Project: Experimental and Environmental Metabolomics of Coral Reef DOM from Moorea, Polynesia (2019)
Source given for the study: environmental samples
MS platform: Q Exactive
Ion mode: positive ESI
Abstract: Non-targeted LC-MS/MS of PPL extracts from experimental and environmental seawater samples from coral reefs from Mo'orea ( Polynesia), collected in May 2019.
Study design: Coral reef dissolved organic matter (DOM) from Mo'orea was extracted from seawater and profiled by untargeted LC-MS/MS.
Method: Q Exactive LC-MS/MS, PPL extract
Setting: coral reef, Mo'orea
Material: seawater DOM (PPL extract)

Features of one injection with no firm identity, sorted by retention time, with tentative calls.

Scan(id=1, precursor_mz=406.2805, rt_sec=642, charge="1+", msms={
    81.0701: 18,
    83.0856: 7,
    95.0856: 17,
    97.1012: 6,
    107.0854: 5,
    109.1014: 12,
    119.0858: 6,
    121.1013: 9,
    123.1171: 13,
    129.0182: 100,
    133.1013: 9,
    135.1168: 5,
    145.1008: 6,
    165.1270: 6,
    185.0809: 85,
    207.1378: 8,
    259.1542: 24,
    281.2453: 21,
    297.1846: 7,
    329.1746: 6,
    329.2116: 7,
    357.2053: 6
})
C20H40NO7+; most likely C20H36O7 as [M+NH4]+. No structure assigned. A better scan would help confirm this. (p = 0.80).
Fragment ions: 81.0701 = C6H9+; 83.0856 = C6H11+; 95.0856 = C7H11+; 97.1012 = C7H13+; 107.0854 = C8H11+; 109.1014 = C8H13+; 119.0858 = C9H11+; 121.1013 = C9H13+; 123.1171 = C9H15+; 129.0182 = C5H5O4+; 133.1013 = C10H13+; 135.1168 = C10H15+; 145.1008 = C11H13+; 165.1270 = C11H17O+; 185.0809 = C9H13O4+; 207.1378 = C13H19O2+; 259.1542 = C13H23O5+

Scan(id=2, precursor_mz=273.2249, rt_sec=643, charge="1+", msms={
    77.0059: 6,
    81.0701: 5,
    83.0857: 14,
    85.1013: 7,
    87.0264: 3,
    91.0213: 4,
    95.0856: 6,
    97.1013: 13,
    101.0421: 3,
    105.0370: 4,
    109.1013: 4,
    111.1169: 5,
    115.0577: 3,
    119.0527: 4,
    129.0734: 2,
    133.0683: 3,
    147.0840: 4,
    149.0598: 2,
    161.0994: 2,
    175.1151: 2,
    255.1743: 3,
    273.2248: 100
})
C16H33OS+; most likely C16H32OS as [M+H]+. No structure assigned. (p = 0.89).
Fragment ions: 77.0059 = C2H5OS+; 81.0701 = C6H9+; 83.0857 = C6H11+; 85.1013 = C6H13+; 87.0264 = C4H7S+; 91.0213 = C3H7OS+; 95.0856 = C7H11+; 97.1013 = C7H13+; 101.0421 = C5H9S+; 105.0370 = C4H9OS+; 109.1013 = C8H13+; 111.1169 = C8H15+; 115.0577 = C6H11S+; 119.0527 = C5H11OS+; 129.0734 = C7H13S+; 133.0683 = C6H13OS+; 147.0840 = C7H15OS+; 161.0994 = C8H17OS+; 175.1151 = C9H19OS+ (C7H14 lost); 273.2248 = precursor

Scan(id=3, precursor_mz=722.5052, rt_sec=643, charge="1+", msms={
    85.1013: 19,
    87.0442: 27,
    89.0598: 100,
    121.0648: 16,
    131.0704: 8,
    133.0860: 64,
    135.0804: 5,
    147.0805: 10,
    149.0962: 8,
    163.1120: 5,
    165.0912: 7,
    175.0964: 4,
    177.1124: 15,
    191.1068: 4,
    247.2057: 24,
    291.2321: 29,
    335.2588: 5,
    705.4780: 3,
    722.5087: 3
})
[M+NH4]+ of C37H68O12; a weak lead is CCCCCCCCCc1ccc(OCCOCCOCCOCCOCCOCCOCCOCCOCCOCCOCCO)cc1 or something close to it. (p = 0.52).
Fragment ions: 85.1013 = C6H13+; 87.0442 = C4H7O2+; 89.0598 = C4H9O2+; 121.0648 = C8H9O+; 131.0704 = C6H11O3+; 133.0860 = C6H13O3+; 135.0804 = C9H11O+; 147.0805 = C10H11O+; 149.0962 = C10H13O+; 163.1120 = C11H15O+; 165.0912 = C10H13O2+; 175.0964 = C8H15O4+; 177.1124 = C8H17O4+; 191.1068 = C12H15O2+; 247.2057 = C17H27O+; 291.2321 = C19H31O2+; 335.2588 = C21H35O3+; 722.5087 = precursor
Structure candidates for C37H68O12 [M+NH4]+, most likely first: CCCCCCCCCc1ccc(OCCOCCOCCOCCOCCOCCOCCOCCOCCOCCOCCO)cc1: 0.34; CCCCCCC(C)(C)c1ccc(OCCOCCOCCOCCOCCOCCOCCOCCOCCOCCOCCO)cc1: 0.09; CCC(C)CCC(CC)c1ccc(OCCOCCOCCOCCOCCOCCOCCOCCOCCOCCOCCO)cc1: 0.04; something else: 0.53

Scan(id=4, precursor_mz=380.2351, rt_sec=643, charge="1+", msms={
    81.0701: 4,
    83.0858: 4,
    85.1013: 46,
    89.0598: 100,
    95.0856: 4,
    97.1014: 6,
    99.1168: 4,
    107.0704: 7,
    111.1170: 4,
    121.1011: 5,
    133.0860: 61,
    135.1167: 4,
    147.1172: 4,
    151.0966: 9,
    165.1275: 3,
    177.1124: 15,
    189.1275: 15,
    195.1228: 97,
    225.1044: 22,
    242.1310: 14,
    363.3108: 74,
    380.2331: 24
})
Fragments with one fitting formula: 151.0966 C6H15O4+, 133.0860 C6H13O3+, 107.0704 C4H11O3+, 97.1014 C7H13+, 89.0598 C4H9O2+, 85.1013 C6H13+.

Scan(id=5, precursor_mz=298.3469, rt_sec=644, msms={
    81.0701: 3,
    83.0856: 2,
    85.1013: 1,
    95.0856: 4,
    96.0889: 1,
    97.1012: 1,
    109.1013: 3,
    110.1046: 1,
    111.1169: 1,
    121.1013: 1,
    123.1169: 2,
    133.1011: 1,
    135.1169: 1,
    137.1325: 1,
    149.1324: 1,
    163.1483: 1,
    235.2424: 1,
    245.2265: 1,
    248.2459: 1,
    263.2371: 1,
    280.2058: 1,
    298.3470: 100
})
Tentative composition C20H44N+.

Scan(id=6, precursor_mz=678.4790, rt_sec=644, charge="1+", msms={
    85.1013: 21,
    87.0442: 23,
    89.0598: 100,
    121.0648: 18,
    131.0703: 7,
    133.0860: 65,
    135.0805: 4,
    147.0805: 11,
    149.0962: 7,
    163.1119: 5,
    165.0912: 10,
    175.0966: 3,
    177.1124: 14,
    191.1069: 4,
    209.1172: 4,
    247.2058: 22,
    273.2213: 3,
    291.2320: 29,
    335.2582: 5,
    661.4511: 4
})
[M+NH4]+ of C35H64O11; a weak lead is CCCCCCCCCc1ccc(OCCOCCOCCOCCOCCOCCOCCOCCOCCOCCO)cc1 or something close to it. Likely class: Phenol ethers. (p = 0.52).
Fragment ions: 85.1013 = C6H13+; 87.0442 = C4H7O2+; 89.0598 = C4H9O2+; 121.0648 = C8H9O+; 131.0703 = C6H11O3+; 133.0860 = C6H13O3+; 135.0805 = C9H11O+; 147.0805 = C10H11O+; 149.0962 = C10H13O+; 163.1119 = C11H15O+; 165.0912 = C10H13O2+; 177.1124 = C8H17O4+; 247.2058 = C17H27O+; 291.2320 = C19H31O2+; 335.2582 = C21H35O3+; 661.4511 = C35H65O11+ (NH3 lost)
Structure candidates for C35H64O11 [M+NH4]+, most likely first: CCCCCCCCCc1ccc(OCCOCCOCCOCCOCCOCCOCCOCCOCCOCCO)cc1: 0.18; CCCCCCC(C)(C)c1ccc(OCCOCCOCCOCCOCCOCCOCCOCCOCCOCCO)cc1: 0.14; CC(C)CC(C)CC(C)c1ccc(OCCOCCOCCOCCOCCOCCOCCOCCOCCOCCO)cc1: 0.06; something else: 0.62

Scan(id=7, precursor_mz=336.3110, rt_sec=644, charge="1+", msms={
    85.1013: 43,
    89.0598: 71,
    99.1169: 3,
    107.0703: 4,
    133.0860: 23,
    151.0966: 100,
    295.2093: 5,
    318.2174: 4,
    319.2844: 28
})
[M+NH4]+ of C18H38O4; probably Triethylene Glycol Monododecyl Ether, CCCCCCCCCCCCOCCOCCOCCO or a near isomer. Likely class: Organooxygen compounds. (p = 0.72).
Fragment ions: 85.1013 = C6H13+; 107.0703 = C4H11O3+; 151.0966 = C6H15O4+; 319.2844 = C18H39O4+ (NH3 lost)
Structure candidates for C18H38O4 [M+NH4]+, most likely first: Triethylene Glycol Monododecyl Ether, CCCCCCCCCCCCOCCOCCOCCO: 0.72; 2-[2-[2-(10-methylundecoxy)ethoxy]ethoxy]ethanol, CC(C)CCCCCCCCCOCCOCCOCCO: 0.06; 2-[2-[2-(3-methylundecoxy)ethoxy]ethoxy]ethanol, CCCCCCCCC(C)CCOCCOCCOCCO: 0.05; 2-[2-[2-(9-methylundecoxy)ethoxy]ethoxy]ethanol, CCC(C)CCCCCCCCOCCOCCOCCO: 0.04; 2-[2-[2-(5-methylundecoxy)ethoxy]ethoxy]ethanol, CCCCCCC(C)CCCCOCCOCCOCCO: 0.03; something else: 0.10

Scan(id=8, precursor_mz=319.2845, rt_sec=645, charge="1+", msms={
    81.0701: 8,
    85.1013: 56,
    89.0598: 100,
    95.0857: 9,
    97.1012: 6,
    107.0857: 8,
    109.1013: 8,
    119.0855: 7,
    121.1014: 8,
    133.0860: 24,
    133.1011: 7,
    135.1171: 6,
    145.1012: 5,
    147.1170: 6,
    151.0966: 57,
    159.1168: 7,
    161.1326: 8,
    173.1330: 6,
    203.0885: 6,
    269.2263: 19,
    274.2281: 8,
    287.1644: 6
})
[M+H]+ of C18H38O4; probably Triethylene Glycol Monododecyl Ether, CCCCCCCCCCCCOCCOCCOCCO or a near isomer. Likely class: Organooxygen compounds. (p = 0.74).
Fragment ions: 81.0701 = C6H9+; 85.1013 = C6H13+; 95.0857 = C7H11+; 97.1012 = C7H13+; 107.0857 = C8H11+; 109.1013 = C8H13+; 119.0855 = C9H11+; 121.1014 = C9H13+; 133.1011 = C10H13+; 135.1171 = C10H15+; 147.1170 = C11H15+; 151.0966 = C6H15O4+; 161.1326 = C12H17+
Structure candidates for C18H38O4 [M+H]+, most likely first: Triethylene Glycol Monododecyl Ether, CCCCCCCCCCCCOCCOCCOCCO: 0.74; something else: 0.26
